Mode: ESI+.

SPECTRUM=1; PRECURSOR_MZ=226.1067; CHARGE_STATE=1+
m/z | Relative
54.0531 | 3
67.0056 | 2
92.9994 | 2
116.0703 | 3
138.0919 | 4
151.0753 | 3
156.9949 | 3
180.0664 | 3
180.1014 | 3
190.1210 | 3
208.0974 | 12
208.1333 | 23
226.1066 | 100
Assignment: Ion formula C9H17NNaO4+; adduct and structure open. Another ion of the same compound would help confirm this. Retention time: 10.2 min.

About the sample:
Species: Streptomyces coelicolor
MS platform: Diones UltiMate 3000
Preparation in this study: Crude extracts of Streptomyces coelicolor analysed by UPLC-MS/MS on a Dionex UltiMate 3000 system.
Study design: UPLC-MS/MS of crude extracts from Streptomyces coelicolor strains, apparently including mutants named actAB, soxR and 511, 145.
Dataset: Streptomyces data August 2019
Accession: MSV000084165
